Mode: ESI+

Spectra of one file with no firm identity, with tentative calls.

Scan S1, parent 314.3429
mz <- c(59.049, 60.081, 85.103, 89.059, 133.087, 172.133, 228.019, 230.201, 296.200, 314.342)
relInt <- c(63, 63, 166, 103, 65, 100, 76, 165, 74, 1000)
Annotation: Tentative composition C20H44NO+. This spectrum alone may not be enough to confirm it.

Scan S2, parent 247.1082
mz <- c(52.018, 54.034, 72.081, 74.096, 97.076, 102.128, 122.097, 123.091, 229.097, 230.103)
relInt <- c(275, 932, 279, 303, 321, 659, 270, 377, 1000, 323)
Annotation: Neutral losses: H2O to 229.097. C13H15N2O3+; most likely C13H14N2O3 as [M+H]+. No structure assigned. Confidence 0.79.

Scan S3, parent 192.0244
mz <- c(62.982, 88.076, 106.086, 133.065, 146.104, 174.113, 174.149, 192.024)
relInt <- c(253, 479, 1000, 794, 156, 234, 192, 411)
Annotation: Neutral losses: C5H7NO3 to 62.982. No confident formula. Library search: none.

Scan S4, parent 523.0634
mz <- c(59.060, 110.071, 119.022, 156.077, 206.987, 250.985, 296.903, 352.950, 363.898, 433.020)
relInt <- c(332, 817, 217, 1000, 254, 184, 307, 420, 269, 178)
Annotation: Small ions: 156.077 C6H10N3O2+, 110.071 C5H8N3+, 59.060 C2H7N2+. Often a marker: 110.071 (histidine immonium); isomers are possible. No confident formula. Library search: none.

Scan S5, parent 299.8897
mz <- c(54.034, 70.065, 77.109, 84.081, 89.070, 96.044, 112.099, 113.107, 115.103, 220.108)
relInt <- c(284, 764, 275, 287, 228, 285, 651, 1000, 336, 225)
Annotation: Small ions: 96.044 C5H6NO+, 89.070 C3H9N2O+, 84.081 C5H10N+, 70.065 C4H8N+, 54.034 C3H4N+. Often a marker: 84.081 (lysine or pipecolate immonium), 70.065 (proline immonium); isomers are possible. No confident formula. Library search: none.

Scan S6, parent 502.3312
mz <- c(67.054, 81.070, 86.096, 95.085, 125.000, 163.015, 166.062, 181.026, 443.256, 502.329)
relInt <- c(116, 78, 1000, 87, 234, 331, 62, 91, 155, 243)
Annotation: Neutral losses: C3H9N to 443.256. C26H49NO6P+; most likely C26H48NO6P as [M+H]+. No structure assigned. Likely class: Glycerophospholipids. Confidence 0.72.

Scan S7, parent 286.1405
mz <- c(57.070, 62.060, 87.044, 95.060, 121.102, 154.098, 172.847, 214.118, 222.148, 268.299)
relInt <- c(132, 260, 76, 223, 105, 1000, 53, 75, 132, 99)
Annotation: Neutral losses: C5H8O4 to 154.098. Tentative composition C12H20N3O5+. Confidence 0.56.

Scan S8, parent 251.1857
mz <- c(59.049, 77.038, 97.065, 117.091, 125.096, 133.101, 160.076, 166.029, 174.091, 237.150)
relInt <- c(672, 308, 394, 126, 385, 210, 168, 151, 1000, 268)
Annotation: Small ions: 59.049 C3H7O+. No confident formula. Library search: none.

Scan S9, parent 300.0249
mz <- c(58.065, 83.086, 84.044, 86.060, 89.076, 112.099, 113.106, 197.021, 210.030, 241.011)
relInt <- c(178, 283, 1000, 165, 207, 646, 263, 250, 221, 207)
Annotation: Small ions: 86.060 C4H8NO+, 84.044 C4H6NO+, 83.086 C6H11+, 58.065 C3H8N+. Often a marker: 84.044 (glutamate or glutamine fragment); isomers are possible. No confident formula. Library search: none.

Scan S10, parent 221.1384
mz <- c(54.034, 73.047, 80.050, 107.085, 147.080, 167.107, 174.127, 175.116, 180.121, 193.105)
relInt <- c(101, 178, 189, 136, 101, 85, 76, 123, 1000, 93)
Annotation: Tentative composition C10H21O5+. This spectrum alone may not be enough to confirm it.

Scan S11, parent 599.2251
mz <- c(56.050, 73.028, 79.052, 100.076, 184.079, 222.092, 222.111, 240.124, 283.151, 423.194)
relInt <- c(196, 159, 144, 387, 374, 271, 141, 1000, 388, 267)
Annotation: Tentative composition C30H35N2O11+. Confidence 0.68.
Structure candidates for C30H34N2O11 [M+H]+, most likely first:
- 0.07 COc1ccccc1OCCNCC(O)COc1cccc2[nH]c3c(OC4OC(C(=O)O)C(O)C(O)C4O)cccc3c12
- 0.04 COc1cc(O)ccc1OCCNCC(O)COc1cccc2c1c1ccccc1n2C1OC(C(=O)O)C(O)C(O)C1O (in silico)
- 0.03 COc1ccc(O)cc1OCCNCC(O)COc1cccc2c1c1ccccc1n2C1OC(C(=O)O)C(O)C(O)C1O (in silico)
- 0.86 not listed

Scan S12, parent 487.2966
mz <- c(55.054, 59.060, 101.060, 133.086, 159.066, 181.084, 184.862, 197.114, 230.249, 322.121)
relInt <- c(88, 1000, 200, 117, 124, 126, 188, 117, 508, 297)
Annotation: Small ions: 133.086 C6H13O3+, 101.060 C5H9O2+, 59.060 C2H7N2+, 55.054 C4H7+. No confident formula. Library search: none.

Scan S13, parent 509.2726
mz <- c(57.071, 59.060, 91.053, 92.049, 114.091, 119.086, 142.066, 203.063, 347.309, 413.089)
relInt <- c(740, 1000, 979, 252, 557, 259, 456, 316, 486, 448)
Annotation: Small ions: 119.086 C9H11+, 114.091 C6H12NO+, 92.049 C6H6N+, 59.060 C2H7N2+. No confident formula. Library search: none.

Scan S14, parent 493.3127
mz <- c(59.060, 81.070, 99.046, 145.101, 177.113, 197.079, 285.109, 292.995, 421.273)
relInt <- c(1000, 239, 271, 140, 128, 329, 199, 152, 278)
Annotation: Tentative composition C23H45N2O9+. Confidence 0.63.
Structure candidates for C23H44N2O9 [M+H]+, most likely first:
- 0.42 CC1(C)CC(NC(=O)CCOCCOCCOCCOCCOCCC(=O)O)CC(C)(C)N1O
- 0.58 not listed

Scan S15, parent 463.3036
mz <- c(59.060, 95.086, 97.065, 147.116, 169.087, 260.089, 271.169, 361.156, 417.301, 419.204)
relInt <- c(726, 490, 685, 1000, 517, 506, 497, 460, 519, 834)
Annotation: Small ions: 169.087 C9H13O3+, 147.116 C11H15+, 97.065 C6H9O+, 59.060 C2H7N2+. No confident formula. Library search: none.

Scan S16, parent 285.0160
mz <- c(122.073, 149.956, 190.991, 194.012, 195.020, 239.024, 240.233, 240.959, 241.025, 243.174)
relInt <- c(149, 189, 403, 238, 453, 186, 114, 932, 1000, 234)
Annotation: Neutral losses: CO2 to 241.025. No confident formula. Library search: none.

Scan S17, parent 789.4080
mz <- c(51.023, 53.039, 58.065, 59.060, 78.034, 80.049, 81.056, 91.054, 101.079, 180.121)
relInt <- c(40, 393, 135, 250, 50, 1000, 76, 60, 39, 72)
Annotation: Small ions: 91.054 C7H7+, 80.049 C5H6N+, 59.060 C2H7N2+, 58.065 C3H8N+, 53.039 C4H5+. No confident formula. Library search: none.

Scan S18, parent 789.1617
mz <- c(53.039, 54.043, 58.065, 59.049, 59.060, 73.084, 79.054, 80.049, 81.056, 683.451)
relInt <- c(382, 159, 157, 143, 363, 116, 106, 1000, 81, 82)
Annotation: Small ions: 80.049 C5H6N+, 59.060 C2H7N2+, 59.049 C3H7O+, 58.065 C3H8N+, 53.039 C4H5+. No confident formula. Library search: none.

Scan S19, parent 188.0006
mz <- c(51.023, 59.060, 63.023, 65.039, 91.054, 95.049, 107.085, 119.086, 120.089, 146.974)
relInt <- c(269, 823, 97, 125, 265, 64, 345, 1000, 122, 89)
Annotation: Small ions: 65.039 C5H5+, 63.023 C5H3+, 51.023 C4H3+. No confident formula. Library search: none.

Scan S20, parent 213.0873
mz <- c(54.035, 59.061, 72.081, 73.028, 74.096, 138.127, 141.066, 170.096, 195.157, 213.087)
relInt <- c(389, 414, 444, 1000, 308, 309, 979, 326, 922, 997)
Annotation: C9H13N2O4+; most likely C9H12N2O4 as [M+H]+. No structure assigned. Confidence 0.82.

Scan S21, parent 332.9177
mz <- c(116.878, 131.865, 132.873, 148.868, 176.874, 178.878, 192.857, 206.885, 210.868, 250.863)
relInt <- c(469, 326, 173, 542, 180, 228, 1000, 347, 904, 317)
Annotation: Likely inorganic or metal-containing ion. Confidence 0.65.

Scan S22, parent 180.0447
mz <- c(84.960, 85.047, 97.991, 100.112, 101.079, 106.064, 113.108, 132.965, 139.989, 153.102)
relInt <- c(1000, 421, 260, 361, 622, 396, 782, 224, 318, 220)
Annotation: Small ions: 106.064 C7H8N+. No confident formula. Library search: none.

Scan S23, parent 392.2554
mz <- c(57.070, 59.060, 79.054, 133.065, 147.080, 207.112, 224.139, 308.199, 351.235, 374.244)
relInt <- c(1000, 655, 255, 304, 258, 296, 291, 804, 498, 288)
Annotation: Neutral losses: H2O to 374.244. Tentative composition C21H34N3O4+. Confidence 0.79.

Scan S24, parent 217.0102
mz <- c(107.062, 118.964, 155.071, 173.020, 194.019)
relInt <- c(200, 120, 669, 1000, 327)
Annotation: Neutral losses: CO2 to 173.020. No confident formula. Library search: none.

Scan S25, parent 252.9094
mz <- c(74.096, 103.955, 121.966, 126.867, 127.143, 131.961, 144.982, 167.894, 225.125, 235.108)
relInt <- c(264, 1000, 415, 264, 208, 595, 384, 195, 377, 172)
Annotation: Likely inorganic or metal-containing ion. Confidence 0.65.

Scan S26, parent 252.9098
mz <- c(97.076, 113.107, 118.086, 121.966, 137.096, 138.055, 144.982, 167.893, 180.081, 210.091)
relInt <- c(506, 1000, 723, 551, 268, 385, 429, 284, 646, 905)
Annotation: No confident formula. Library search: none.

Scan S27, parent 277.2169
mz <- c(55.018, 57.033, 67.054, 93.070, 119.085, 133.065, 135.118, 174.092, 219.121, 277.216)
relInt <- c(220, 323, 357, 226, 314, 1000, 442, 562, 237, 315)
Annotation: A weak lead: FA 18:4, C18H28O2, [M+H]+. Confidence 0.58.

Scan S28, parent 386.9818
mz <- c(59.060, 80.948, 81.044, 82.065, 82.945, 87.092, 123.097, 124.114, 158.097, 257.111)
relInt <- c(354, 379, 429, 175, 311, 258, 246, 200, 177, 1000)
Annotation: Small ions: 158.097 C11H12N+, 87.092 C4H11N2+, 82.065 C5H8N+, 81.044 C4H5N2+, 59.060 C2H7N2+. No confident formula. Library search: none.

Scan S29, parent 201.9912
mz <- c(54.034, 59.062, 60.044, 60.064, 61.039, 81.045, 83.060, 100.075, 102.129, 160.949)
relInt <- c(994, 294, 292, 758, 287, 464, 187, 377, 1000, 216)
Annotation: Small ions: 54.034 C3H4N+. No confident formula. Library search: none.

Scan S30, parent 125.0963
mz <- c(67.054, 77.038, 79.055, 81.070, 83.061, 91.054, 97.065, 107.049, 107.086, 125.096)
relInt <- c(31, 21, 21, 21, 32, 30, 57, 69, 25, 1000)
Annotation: Neutral losses: H2O to 107.086, C2H4 to 97.065, C2H6O to 79.055. C8H13O+; most likely C8H12O as [M+H]+. No structure assigned. Likely class: Organooxygen compounds. Confidence 0.91.
Structure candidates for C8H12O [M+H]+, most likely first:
- 0.35 2-butylfuran, CCCCc1ccco1
- 0.04 2,4-Octadienal, CCCC=CC=CC=O
- 0.03 1-Ethynylcyclohexanol, C#CC1(O)CCCCC1
- 0.58 not listed

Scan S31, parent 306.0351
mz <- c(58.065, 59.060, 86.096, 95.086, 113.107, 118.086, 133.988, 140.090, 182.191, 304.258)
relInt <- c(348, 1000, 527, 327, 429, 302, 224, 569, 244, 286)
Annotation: Small ions: 86.096 C5H12N+, 59.060 C2H7N2+, 58.065 C3H8N+. Often a marker: 86.096 (leucine or isoleucine immonium); isomers are possible. No confident formula. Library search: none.

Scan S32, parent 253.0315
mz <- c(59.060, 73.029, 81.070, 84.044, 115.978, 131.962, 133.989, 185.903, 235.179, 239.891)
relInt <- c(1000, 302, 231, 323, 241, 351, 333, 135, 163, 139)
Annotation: Small ions: 73.029 C3H5O2+, 59.060 C2H7N2+. No confident formula. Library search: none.

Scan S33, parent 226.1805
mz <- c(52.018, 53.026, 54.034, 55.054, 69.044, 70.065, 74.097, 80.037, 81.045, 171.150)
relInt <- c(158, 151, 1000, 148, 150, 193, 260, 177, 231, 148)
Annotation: Tentative composition C13H24NO2+. Confidence 0.86.

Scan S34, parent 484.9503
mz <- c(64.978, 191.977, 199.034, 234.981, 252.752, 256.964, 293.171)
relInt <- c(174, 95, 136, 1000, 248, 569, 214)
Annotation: Likely inorganic or metal-containing ion. Confidence 0.65.
